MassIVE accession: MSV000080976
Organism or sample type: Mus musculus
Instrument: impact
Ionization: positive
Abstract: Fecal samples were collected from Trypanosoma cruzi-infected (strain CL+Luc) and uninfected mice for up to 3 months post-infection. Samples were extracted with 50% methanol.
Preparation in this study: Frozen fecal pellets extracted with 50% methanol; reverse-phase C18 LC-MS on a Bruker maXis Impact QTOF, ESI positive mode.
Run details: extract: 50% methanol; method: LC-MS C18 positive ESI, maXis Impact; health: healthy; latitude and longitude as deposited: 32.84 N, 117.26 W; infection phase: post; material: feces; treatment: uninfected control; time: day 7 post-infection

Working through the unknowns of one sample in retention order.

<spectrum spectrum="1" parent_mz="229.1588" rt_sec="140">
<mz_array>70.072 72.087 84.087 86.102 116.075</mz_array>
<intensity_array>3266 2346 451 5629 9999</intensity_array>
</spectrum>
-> Tentative composition C16H21O+. May be an in-source fragment. Much of the strong signal is not assigned to this ion.

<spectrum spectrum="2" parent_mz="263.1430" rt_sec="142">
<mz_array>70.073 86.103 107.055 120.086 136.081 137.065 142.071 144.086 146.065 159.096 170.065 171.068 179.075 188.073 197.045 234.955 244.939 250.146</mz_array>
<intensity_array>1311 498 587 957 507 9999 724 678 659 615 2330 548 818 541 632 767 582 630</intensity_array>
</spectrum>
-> Candidate ion formulas, none certain: C11H23N2O3S+, score 0.31. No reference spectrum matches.

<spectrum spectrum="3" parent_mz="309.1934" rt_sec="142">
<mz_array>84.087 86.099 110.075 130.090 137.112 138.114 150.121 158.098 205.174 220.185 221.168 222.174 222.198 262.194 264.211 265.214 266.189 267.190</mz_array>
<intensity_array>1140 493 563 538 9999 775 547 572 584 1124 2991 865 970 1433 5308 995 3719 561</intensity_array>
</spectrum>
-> Mass differences fit HNCO to 266.189. Low-mass fragments fit 158.098 C11H12N+. No confident formula. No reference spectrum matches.

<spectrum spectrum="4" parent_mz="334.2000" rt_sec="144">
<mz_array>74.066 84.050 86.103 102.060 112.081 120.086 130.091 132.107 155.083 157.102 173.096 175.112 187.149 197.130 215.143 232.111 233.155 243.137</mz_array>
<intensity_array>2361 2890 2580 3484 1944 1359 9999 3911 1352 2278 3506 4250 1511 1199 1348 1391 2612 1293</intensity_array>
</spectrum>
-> Mass differences fit C3H9NO2 to 243.137. Low-mass fragments fit 157.102 C12H13+. No confident formula. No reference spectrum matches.

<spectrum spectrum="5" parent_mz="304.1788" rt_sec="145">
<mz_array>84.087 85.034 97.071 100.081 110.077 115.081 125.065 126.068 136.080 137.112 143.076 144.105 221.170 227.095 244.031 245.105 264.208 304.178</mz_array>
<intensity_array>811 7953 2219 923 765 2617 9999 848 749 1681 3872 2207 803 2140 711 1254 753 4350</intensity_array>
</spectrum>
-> The ion is C14H26NO6+. Much of the strong signal is not assigned to this ion.

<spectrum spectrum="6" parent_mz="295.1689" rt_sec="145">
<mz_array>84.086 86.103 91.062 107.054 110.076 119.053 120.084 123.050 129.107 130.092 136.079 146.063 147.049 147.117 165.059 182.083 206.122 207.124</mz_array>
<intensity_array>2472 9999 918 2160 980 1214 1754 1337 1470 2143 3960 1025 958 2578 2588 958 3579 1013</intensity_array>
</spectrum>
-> Tentative composition C15H23N2O4+. This scan alone may not settle the call. Much of the strong signal is not assigned to this ion.

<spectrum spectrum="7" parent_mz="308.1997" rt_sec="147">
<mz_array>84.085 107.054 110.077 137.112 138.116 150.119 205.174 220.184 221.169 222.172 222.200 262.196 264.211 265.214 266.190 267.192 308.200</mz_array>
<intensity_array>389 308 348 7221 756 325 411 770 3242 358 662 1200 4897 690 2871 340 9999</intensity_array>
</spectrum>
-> Tentative composition C16H26N3O3+. This scan alone may not settle the call.

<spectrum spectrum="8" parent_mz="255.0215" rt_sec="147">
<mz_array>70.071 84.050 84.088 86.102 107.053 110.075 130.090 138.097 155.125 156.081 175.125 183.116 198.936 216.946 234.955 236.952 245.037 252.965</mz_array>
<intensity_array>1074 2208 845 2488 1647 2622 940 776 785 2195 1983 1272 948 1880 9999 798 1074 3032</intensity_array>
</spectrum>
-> Reads as inorganic or metal-containing ion. This scan alone may not settle the call.
